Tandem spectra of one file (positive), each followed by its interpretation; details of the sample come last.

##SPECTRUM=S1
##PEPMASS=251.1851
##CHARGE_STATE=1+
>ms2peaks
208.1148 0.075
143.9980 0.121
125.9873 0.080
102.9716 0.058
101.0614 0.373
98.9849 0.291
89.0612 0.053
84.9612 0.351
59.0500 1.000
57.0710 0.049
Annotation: Ion formula probably C12H27O5+. This spectrum alone may not be enough to confirm it. Elutes at 9.0 min.

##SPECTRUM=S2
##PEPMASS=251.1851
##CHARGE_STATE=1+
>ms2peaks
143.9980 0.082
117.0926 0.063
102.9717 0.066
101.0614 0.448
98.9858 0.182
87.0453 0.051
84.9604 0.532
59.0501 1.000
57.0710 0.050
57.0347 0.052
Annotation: Ion formula probably C12H27O5+. This spectrum alone may not be enough to confirm it. Elutes at 10.1 min.

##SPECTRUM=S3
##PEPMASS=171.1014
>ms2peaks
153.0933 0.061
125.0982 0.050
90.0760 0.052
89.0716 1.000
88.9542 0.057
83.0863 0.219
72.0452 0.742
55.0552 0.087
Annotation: Ion formula probably C9H15O3+. This ion alone may not settle the call. Elutes at 9.5 min.

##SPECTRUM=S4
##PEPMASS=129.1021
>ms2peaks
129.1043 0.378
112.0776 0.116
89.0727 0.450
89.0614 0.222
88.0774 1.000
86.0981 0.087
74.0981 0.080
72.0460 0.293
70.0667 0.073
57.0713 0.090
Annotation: Ion formula probably C6H13N2O+. This spectrum alone may not be enough to confirm it. Much of the strong signal is not assigned to this ion. Elutes at 8.7 min.

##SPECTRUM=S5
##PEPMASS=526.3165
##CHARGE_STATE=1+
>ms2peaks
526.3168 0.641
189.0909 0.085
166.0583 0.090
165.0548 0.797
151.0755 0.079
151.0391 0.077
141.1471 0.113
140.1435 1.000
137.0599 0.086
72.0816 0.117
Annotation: By mass alone: 140.1435 C9H18N+, 72.0816 C4H10N+. Candidate ion formulas, none certain: C31H44NO6+ (90% of fragment height). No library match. Elutes at 11.3 min.

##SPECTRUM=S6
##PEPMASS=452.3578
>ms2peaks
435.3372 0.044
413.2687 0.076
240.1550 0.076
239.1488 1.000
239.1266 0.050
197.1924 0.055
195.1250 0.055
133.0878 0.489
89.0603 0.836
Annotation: C23H50NO7+; most likely C23H46O7 as [M+NH4]+. No structure assigned. Likely class: Carboxylic acids and derivatives. This scan alone may not settle the call. Confidence 0.87. Elutes at 11.6 min.
Ranked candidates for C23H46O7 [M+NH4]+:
  0.07 C=CCCCCCCCCCOCCOCCOCCOCCOCCOCCO
  0.07 CCCCCCCCCCCCOCCOCCOCCOCCOCCOC=O (in silico)
  0.86 not listed
Peak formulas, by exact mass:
  239.1488 C10H23O6+
  89.0603 C4H9O2+

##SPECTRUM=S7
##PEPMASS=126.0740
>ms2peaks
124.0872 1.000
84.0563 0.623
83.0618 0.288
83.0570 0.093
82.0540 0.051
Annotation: Ion formula probably C6H9N2O+. The selected precursor is its M+1 isotope peak. Elutes at 12.2 min.

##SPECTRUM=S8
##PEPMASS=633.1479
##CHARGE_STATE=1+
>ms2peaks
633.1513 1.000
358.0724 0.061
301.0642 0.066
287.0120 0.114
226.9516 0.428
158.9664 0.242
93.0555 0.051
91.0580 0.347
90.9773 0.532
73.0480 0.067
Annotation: By mass alone: 93.0555 C3H9O3+. No formula scored well. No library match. Elutes at 11.9 min.

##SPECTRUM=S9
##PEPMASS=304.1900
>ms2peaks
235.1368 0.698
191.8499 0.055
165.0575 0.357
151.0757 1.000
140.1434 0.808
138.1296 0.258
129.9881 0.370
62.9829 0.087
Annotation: Candidate ion formulas, none certain: C18H26NO3+ (67% of fragment height). Top candidate: [M+H]+ of C18H25NO3. If C18H26NO3+: peaks explained: 151.0757 C9H11O2+, 140.1434 C9H18N+. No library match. Elutes at 11.9 min.

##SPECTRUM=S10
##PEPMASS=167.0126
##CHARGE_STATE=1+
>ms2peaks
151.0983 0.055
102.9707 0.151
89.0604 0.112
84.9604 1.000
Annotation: Reads as inorganic or metal-containing ion. Confidence 0.80. Elutes at 7.8 min.

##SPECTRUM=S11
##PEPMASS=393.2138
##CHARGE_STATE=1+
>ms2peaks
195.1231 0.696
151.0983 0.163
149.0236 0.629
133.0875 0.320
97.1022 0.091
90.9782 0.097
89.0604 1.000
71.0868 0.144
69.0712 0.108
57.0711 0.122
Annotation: Ion formula probably C22H30N2NaO3+. This ion alone may not settle the call. Confidence 0.76. Elutes at 11.9 min.
Peak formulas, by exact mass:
  149.0236 C8H5O3+
  97.1022 C7H13+

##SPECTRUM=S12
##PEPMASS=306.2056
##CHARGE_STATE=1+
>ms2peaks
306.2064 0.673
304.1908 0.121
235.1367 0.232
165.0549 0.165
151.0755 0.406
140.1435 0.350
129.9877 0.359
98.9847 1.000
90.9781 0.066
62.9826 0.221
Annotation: The ion is C18H28NO3+. Elutes at 11.8 min.

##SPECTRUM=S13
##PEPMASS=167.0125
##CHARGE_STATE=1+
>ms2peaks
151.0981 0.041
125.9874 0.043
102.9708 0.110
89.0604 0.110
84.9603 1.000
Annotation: Reads as inorganic or metal-containing ion. Confidence 0.80. Elutes at 8.6 min.

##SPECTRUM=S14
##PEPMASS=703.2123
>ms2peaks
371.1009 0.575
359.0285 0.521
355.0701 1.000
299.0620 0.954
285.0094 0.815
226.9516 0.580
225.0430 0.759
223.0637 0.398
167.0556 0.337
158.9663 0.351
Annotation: Reads as siloxane background ion. Confidence 0.95. Elutes at 11.7 min.

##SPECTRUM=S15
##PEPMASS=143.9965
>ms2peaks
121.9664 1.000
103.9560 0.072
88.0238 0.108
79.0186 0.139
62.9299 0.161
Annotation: Reads as inorganic or metal-containing ion. Confidence 0.80. Elutes at 8.7 min.

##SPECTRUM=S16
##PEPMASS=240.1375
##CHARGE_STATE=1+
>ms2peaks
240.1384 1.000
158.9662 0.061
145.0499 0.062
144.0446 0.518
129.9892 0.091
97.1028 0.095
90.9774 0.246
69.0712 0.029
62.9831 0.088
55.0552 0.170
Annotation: Ion formula probably C16H18NO+. Confidence 0.68. Elutes at 11.9 min.
Ranked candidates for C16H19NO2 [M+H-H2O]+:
  0.17 BB-22 3-Carboxyindole metabolite, O=C(O)c1cn(CC2CCCCC2)c2ccccc12
  0.83 not listed
Peak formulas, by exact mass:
  240.1384 C16H18NO+ (precursor)
  144.0446 C9H6NO+ loss of C7H12
  55.0552 C4H7+ loss of C12H11NO

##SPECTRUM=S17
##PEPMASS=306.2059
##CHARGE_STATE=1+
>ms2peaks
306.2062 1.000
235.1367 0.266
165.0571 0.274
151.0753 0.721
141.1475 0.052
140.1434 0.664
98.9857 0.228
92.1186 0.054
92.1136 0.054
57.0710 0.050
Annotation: [M+H]+ of C18H27NO3; best candidate, uncertain: 1-(3,4-dimethoxyphenyl)-2-pyrrolidin-1-ylhexan-1-one, CCCCC(C(=O)c1ccc(OC)c(OC)c1)N1CCCC1. Confidence 0.64. Elutes at 9.9 min.
Ranked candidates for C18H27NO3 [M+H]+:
  0.64 1-(3,4-dimethoxyphenyl)-2-pyrrolidin-1-ylhexan-1-one, CCCCC(C(=O)c1ccc(OC)c(OC)c1)N1CCCC1
  0.03 COc1ccc(C(=O)C(CC(C)C)N2CCCC2)cc1OC (in silico)
  0.33 not listed
Peak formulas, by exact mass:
  306.2062 C18H28NO3+ (precursor)
  151.0753 C9H11O2+ loss of C9H17NO
  140.1434 C9H18N+ loss of C9H10O3

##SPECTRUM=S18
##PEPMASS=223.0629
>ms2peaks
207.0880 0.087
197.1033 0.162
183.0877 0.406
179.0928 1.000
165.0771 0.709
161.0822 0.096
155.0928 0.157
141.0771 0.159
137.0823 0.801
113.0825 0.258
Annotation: No formula scored well. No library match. Elutes at 12.1 min.

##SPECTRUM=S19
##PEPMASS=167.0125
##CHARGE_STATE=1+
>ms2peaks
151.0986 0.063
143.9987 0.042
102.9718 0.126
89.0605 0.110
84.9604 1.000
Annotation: Reads as inorganic or metal-containing ion. Confidence 0.80. Elutes at 6.9 min.

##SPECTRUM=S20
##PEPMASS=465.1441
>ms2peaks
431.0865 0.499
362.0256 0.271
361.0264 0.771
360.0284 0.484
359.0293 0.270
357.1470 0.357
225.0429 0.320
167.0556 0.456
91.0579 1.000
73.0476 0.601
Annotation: No formula scored well. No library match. Elutes at 11.8 min.

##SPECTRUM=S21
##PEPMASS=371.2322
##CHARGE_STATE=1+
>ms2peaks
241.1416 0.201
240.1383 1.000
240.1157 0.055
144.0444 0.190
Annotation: Ion formula probably C22H31N2O3+. Confidence 0.78. Elutes at 11.9 min.
Peak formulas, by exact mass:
  240.1383 C16H18NO+ loss of C6H13NO2
  144.0444 C9H6NO+

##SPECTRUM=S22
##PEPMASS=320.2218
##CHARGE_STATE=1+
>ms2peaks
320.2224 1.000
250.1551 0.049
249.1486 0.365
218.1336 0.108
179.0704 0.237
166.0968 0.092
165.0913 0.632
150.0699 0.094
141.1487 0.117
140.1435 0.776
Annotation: Ion formula probably C19H30NO3+. Confidence 0.74. Elutes at 7.8 min.
Peak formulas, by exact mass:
  320.2224 C19H30NO3+ (precursor)
  249.1486 C15H21O3+ loss of C4H9N
  179.0704 C10H11O3+ loss of C9H19N
  165.0913 C10H13O2+ loss of C9H17NO
  140.1435 C9H18N+ loss of C10H12O3

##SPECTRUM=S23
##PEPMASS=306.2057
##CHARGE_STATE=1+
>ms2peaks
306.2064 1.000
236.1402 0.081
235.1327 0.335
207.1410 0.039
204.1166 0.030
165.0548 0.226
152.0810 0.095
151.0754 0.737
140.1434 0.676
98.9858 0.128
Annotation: [M+H]+ of C18H27NO3; best candidate, uncertain: 1-(3,4-dimethoxyphenyl)-2-pyrrolidin-1-ylhexan-1-one, CCCCC(C(=O)c1ccc(OC)c(OC)c1)N1CCCC1. Confidence 0.65. Elutes at 7.0 min.
Ranked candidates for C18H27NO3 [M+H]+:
  0.65 1-(3,4-dimethoxyphenyl)-2-pyrrolidin-1-ylhexan-1-one, CCCCC(C(=O)c1ccc(OC)c(OC)c1)N1CCCC1
  0.03 COc1ccc(C(=O)C(CC(C)C)N2CCCC2)cc1OC (in silico)
  0.32 not listed
Peak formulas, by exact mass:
  306.2064 C18H28NO3+ (precursor)
  236.1402 C14H20O3+•
  235.1327 C14H19O3+ loss of C4H9N
  165.0548 C9H9O3+ loss of C9H19N
  151.0754 C9H11O2+ loss of C9H17NO
  140.1434 C9H18N+ loss of C9H10O3

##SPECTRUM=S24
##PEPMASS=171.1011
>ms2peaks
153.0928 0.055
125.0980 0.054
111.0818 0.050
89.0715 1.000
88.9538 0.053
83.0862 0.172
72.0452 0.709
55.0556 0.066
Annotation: Ion formula probably C9H15O3+. This spectrum alone may not be enough to confirm it. Elutes at 10.6 min.

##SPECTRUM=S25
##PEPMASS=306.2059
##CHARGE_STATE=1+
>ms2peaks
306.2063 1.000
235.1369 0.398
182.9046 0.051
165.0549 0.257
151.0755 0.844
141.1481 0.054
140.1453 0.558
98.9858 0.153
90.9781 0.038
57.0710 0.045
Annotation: The ion is C18H28NO3+. Elutes at 8.6 min.

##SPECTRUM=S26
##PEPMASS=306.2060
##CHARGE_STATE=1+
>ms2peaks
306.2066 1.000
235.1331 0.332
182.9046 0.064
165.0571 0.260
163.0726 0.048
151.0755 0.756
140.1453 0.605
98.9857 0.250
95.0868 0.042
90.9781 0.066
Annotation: The ion is C18H28NO3+. Elutes at 10.6 min.

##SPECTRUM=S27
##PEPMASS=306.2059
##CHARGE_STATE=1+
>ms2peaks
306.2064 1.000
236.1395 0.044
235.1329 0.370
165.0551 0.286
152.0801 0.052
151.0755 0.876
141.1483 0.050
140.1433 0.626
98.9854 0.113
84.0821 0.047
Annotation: [M+H]+ of C18H27NO3; best candidate, uncertain: 1-(3,4-dimethoxyphenyl)-2-pyrrolidin-1-ylhexan-1-one, CCCCC(C(=O)c1ccc(OC)c(OC)c1)N1CCCC1. Confidence 0.65. Elutes at 7.7 min.
Ranked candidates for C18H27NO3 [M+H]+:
  0.65 1-(3,4-dimethoxyphenyl)-2-pyrrolidin-1-ylhexan-1-one, CCCCC(C(=O)c1ccc(OC)c(OC)c1)N1CCCC1
  0.03 COc1ccc(C(=O)C(CC(C)C)N2CCCC2)cc1OC (in silico)
  0.32 not listed
Peak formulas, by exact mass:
  306.2064 C18H28NO3+ (precursor)
  235.1329 C14H19O3+ loss of C4H9N
  165.0551 C9H9O3+ loss of C9H19N
  151.0755 C9H11O2+ loss of C9H17NO
  140.1433 C9H18N+ loss of C9H10O3

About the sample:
Source given for the study: Law enforcement seizures, Powder
Preparation in this study: Powders dissolved in methanol (1 mg/mL), diluted 1000-fold (about 1 mg/L). LC-HRMS in positive mode on Q Exactive (data-dependent acquisition) and Xevo G2-S QTOF (data-independent acquisition).
This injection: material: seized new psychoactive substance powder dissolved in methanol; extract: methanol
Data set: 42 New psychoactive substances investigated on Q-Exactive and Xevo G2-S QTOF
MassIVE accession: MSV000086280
